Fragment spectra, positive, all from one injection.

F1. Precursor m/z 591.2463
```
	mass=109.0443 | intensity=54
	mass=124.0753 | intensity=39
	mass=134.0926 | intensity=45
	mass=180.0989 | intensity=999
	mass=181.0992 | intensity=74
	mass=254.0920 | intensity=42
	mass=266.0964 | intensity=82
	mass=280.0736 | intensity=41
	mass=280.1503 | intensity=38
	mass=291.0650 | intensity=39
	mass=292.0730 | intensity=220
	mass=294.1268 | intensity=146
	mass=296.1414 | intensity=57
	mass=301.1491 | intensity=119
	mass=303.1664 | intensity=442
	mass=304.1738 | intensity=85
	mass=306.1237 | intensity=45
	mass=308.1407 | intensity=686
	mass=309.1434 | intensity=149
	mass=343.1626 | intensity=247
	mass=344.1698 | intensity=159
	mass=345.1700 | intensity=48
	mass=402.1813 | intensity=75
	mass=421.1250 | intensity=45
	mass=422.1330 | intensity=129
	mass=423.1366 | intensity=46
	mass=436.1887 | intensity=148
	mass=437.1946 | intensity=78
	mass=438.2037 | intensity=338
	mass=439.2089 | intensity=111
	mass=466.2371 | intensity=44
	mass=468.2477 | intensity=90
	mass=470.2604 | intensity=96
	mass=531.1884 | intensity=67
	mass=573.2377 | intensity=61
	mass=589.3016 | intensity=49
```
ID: Likely formula C33H35FN2O7 ([M+H]+, ion C33H36FN2O7+). A better scan would help confirm this. Eluted at 5.2 min.
Peaks: 109.0443 = C7H6F+; 181.0992 = C6H14FN2O3+; 304.1738 = C14H26NO6+; 344.1698 = C16H26NO7+; 421.1250 = C24H21O7+; 531.1884 = C30H28FN2O6+ loss of C3H8O; 573.2377 = C33H34FN2O6+ loss of H2O

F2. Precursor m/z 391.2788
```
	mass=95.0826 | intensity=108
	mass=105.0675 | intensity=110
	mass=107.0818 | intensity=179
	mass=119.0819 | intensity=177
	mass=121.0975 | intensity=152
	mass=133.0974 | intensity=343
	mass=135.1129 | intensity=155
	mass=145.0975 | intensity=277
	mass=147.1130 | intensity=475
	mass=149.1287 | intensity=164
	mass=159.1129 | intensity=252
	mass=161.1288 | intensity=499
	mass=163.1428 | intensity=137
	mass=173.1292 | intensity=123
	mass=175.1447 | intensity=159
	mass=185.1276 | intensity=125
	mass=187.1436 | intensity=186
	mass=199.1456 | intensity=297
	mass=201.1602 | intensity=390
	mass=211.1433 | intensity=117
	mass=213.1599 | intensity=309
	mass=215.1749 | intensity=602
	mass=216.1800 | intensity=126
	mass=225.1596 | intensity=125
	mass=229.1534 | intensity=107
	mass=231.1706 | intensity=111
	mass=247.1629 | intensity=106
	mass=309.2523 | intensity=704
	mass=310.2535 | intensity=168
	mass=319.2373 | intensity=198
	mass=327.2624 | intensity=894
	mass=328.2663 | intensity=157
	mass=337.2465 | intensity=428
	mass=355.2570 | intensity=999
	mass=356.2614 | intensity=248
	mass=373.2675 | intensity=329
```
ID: Best ion formula, uncertain: C24H39O4+. A better scan would help confirm this. Much of the strong signal is not assigned to this ion. Eluted at 5.4 min.

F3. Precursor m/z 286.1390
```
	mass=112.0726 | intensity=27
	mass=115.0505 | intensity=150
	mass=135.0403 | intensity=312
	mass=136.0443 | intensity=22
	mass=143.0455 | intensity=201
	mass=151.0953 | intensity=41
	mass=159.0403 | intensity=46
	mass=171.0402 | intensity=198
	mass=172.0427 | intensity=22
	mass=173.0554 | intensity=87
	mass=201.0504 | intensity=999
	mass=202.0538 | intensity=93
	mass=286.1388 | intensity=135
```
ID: Best ion formula, uncertain: C17H20NO3+. A better scan would help confirm this. Much of the strong signal is not assigned to this ion. Eluted at 5.4 min.

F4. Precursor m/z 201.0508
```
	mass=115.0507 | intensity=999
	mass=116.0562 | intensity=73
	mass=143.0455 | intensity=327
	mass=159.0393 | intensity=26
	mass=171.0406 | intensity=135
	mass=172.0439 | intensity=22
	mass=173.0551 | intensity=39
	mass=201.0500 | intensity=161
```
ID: Losses from the precursor: CH2O to 171.0406, C3H2O3 to 115.0507. Eluted at 5.5 min.

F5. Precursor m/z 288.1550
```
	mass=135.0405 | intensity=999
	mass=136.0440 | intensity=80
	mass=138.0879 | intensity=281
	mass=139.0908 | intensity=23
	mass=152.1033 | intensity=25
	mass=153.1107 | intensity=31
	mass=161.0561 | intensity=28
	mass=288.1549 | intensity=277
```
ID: Best ion formula, uncertain: C17H22NO3+. A better scan would help confirm this. Much of the strong signal is not assigned to this ion. Eluted at 5.4 min.

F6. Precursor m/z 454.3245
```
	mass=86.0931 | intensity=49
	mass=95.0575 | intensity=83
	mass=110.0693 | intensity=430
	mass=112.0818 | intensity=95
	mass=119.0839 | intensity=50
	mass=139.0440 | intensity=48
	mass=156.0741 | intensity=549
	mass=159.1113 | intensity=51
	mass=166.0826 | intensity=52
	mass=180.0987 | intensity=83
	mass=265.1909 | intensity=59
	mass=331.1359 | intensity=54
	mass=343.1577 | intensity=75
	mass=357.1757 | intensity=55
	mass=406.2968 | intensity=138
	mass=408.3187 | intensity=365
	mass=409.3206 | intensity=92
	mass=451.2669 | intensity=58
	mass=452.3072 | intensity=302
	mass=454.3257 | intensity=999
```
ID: Composition C27H45NNaO3+; not identified further. This ion alone may not settle the call. Eluted at 4.5 min.

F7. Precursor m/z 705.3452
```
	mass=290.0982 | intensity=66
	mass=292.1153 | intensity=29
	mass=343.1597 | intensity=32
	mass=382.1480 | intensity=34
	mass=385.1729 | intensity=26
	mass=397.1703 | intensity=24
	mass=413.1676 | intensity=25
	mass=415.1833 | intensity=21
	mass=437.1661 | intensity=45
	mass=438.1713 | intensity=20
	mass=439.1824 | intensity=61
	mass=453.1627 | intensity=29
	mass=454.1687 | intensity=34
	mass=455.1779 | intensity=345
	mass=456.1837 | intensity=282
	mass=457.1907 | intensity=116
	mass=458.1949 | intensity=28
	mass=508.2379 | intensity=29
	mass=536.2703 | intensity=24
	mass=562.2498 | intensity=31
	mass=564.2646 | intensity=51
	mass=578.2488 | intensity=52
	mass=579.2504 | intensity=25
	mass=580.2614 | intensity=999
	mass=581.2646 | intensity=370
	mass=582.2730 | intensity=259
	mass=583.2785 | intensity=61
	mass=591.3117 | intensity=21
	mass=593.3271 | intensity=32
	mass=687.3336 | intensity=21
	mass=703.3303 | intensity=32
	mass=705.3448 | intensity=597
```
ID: Candidate ion formulas, none certain: C38H49N4O9+ 0.12. Eluted at 4.9 min.

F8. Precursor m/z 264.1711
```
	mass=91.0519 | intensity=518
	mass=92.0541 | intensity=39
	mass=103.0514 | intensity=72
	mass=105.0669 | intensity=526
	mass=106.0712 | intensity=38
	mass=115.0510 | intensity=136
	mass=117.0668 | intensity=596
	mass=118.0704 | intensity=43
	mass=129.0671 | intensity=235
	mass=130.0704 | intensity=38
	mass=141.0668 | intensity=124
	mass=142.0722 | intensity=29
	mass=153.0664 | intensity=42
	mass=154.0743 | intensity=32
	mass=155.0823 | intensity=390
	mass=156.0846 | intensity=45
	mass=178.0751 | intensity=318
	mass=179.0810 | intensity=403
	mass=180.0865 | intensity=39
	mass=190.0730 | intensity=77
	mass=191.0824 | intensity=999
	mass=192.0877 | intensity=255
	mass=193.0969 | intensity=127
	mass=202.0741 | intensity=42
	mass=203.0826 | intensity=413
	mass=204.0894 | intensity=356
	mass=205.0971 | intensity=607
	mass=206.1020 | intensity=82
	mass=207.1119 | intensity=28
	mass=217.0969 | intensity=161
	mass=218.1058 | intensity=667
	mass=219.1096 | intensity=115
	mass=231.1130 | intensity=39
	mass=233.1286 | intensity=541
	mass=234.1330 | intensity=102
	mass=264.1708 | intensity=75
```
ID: Best ion formula, uncertain: C19H22N+. A better scan would help confirm this. Much of the strong signal is not assigned to this ion. Eluted at 4.4 min.

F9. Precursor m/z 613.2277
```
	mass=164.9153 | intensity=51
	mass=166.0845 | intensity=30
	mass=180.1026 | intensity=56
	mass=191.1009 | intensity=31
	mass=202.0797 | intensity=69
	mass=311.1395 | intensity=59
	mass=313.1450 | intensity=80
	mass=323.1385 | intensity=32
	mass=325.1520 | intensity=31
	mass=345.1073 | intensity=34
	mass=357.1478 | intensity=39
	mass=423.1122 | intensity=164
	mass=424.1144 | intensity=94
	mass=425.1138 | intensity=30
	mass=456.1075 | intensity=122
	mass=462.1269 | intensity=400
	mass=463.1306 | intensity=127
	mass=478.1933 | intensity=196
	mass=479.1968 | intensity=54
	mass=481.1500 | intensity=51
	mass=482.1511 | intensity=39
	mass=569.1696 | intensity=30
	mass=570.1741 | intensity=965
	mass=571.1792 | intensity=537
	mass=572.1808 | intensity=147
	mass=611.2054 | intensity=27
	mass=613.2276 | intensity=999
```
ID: Likely formula C33H35FN2O7 ([M+Na]+, ion C33H35FN2NaO7+). This ion alone may not settle the call. Eluted at 5.2 min.

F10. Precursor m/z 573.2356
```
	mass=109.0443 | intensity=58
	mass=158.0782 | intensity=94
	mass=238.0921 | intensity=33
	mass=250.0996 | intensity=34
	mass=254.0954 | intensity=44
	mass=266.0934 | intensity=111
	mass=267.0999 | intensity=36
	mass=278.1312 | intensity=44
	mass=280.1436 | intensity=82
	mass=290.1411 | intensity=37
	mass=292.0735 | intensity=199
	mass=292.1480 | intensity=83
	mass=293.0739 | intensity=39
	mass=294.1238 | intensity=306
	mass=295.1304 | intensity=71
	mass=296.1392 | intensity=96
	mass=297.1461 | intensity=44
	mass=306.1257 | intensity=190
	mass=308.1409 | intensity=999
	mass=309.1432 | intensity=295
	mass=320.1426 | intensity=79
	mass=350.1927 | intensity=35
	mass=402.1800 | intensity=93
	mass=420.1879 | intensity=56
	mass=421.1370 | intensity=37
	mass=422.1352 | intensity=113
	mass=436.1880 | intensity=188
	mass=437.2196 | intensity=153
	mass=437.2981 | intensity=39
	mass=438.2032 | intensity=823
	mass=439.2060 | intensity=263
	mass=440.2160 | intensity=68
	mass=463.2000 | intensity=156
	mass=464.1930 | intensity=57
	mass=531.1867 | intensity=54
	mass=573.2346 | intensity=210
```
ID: Likely formula C33H33FN2O6 ([M+H]+, ion C33H34FN2O6+). Class: Pyrroles. Eluted at 5.2 min.
Peaks: 109.0443 = C7H6F+; 292.1480 = C20H19FN+; 422.1352 = C27H20NO4+; 573.2346 = C33H34FN2O6+ precursor

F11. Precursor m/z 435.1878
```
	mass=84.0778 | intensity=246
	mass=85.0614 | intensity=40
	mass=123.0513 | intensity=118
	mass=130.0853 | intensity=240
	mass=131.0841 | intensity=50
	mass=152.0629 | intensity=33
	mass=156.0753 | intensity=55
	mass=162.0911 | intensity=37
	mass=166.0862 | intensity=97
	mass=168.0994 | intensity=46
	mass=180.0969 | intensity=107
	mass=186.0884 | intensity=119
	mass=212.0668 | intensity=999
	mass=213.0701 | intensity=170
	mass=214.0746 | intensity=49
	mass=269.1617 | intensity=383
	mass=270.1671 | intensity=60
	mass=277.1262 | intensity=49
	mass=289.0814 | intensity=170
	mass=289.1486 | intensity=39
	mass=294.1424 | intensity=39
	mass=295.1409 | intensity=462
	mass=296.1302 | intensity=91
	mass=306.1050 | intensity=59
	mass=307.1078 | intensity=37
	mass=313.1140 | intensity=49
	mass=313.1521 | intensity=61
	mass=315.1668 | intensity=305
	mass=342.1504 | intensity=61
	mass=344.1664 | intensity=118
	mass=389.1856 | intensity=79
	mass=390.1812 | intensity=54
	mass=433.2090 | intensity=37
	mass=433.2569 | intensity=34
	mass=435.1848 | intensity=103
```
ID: Candidate ion formulas, none certain: C17H31N4O7S+ 0.08. Eluted at 4.3 min.

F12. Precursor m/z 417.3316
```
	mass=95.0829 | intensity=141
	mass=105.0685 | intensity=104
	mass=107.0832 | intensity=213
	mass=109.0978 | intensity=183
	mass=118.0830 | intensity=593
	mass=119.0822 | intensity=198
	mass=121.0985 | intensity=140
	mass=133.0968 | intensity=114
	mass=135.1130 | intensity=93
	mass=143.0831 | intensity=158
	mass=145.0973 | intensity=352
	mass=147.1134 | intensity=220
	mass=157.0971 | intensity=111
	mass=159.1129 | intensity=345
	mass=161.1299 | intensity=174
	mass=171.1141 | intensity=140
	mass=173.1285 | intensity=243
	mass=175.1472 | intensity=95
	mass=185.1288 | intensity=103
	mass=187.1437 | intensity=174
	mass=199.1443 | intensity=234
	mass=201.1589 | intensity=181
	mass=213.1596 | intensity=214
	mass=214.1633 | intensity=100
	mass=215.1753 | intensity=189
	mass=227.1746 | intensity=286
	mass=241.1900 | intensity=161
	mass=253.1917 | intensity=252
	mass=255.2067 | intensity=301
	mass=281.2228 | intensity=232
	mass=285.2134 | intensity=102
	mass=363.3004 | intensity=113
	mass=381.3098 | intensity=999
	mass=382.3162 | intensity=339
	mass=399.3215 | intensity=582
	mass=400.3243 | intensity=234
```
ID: Composition C27H45O3+; not identified further. Much of the strong signal is not assigned to this ion. Eluted at 5.3 min.

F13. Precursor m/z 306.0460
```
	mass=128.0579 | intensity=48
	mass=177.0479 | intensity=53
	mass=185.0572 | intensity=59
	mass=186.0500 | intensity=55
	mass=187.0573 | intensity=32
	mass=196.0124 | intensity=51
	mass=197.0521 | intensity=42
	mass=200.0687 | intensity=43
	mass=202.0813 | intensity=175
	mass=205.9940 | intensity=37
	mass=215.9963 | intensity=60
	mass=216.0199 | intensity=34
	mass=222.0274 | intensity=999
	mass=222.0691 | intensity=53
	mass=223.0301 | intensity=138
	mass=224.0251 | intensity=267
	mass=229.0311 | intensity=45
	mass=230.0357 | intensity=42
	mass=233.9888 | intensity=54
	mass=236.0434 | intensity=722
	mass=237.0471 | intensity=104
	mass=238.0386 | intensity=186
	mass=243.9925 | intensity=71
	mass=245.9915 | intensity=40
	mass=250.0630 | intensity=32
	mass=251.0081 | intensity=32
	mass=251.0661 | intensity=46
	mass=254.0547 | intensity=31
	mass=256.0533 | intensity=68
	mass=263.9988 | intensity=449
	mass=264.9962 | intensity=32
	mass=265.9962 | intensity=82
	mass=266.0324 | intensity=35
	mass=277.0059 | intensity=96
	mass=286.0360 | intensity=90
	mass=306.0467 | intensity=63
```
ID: Likely formula C11H10ClF6N ([M+H]+, ion C11H11ClF6N+). Eluted at 5.3 min.
Peaks: 196.0124 = C7H6ClF3N+; 222.0274 = C9H8ClF3N+ loss of C2H3F3; 222.0691 = C7H10F6N+ loss of C4HCl; 224.0251 = C6H8ClF5N+ loss of C5H3F; 230.0357 = C8H9ClF4N+ loss of C3H2F2; 236.0434 = C10H10ClF3N+ loss of CHF3; 243.9925 = C8H4ClF5N+ loss of C3H7F; 256.0533 = C10H8F6N+ loss of CH3Cl; 263.9988 = C8H5ClF6N+ loss of C3H6; 306.0467 = C11H11ClF6N+ precursor

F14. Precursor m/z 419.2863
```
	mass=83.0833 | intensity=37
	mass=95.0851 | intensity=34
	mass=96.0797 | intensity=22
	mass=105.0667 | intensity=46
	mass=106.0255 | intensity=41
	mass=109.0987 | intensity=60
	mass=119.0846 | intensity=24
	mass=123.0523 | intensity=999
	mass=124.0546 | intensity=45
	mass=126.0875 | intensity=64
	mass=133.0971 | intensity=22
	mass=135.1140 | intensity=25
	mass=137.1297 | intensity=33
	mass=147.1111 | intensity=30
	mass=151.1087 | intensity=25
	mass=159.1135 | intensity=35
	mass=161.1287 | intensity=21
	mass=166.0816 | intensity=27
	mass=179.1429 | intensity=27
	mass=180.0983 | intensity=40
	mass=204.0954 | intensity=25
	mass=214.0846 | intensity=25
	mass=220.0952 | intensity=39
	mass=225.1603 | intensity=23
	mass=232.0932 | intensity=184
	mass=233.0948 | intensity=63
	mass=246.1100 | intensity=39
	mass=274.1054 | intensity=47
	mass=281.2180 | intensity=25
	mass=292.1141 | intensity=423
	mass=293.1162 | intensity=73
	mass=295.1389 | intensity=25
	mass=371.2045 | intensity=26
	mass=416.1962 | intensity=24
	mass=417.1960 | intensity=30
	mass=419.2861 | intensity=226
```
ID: Best ion formula, uncertain: C27H40NaO2+. This ion alone may not settle the call. Much of the strong signal is not assigned to this ion. Eluted at 4.6 min.

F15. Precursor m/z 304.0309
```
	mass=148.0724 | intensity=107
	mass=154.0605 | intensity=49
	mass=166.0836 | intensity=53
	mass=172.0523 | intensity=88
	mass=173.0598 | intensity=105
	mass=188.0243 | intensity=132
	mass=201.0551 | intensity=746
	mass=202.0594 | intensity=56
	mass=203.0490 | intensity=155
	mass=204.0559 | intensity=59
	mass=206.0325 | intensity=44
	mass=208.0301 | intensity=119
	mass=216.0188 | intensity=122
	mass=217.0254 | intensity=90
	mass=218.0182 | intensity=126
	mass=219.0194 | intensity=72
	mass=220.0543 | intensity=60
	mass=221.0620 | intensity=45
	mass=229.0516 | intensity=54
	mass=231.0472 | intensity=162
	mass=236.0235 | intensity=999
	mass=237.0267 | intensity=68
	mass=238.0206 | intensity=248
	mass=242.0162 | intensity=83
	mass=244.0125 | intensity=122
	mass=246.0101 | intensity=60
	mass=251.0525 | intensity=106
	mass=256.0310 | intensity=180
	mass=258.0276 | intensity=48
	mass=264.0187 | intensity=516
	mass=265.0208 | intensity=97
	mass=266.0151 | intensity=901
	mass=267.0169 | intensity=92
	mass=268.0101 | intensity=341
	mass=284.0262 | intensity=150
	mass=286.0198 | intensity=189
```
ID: Losses from the precursor: HF to 284.0262, 2 H2O to 268.0101, CH4S to 256.0310, C2H4O2 to 244.0125. Eluted at 4.7 min.

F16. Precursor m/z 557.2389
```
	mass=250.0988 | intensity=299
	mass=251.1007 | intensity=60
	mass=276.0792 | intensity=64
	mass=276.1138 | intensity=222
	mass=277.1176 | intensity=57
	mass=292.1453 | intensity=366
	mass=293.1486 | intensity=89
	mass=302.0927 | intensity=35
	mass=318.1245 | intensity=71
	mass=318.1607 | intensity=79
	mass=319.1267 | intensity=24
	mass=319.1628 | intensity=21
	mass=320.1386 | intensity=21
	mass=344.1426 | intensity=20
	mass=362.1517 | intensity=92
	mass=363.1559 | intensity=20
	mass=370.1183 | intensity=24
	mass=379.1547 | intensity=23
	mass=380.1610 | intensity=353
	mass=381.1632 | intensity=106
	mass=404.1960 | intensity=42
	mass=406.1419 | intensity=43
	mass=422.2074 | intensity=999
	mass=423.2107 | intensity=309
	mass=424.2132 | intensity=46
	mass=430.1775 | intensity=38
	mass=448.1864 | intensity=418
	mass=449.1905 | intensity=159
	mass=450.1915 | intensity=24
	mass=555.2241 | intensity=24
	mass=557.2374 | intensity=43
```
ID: Likely formula C33H33FN2O5 ([M+H]+, ion C33H34FN2O5+). Eluted at 5.2 min.
Chance of each structure for C33H33FN2O5 [M+H]+: P-Hydroxyatorvastatin lactone, CC(C)c1c(C(=O)Nc2ccc(O)cc2)c(-c2ccccc2)c(-c2ccc(F)cc2)n1CCC1CC(O)CC(=O)O1, p=0.14; O-Hydroxyatorvastatin lactone, CC(C)c1c(C(=O)Nc2ccccc2O)c(-c2ccccc2)c(-c2ccc(F)cc2)n1CCC1CC(O)CC(=O)O1, p=0.09; CC(C)c1c(C(=O)Nc2ccc(O)cc2)c(-c2ccccc2)c(-c2ccc(F)cc2)n1CCC(O)CC=CC(=O)O (in silico), p=0.06; something else, p=0.71
Peaks: 448.1864 = C30H26NO3+; 557.2374 = C33H34FN2O5+ precursor

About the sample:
Source: Homo sapiens
Acquired on: maXis
Preparation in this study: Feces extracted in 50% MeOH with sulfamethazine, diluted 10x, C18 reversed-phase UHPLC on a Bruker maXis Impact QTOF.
Method: C18 RP-UHPLC, Bruker maXis Impact
Treatment: no buffer
Extract: 50% methanol
Clinical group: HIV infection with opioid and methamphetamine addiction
Material: feces
Dataset: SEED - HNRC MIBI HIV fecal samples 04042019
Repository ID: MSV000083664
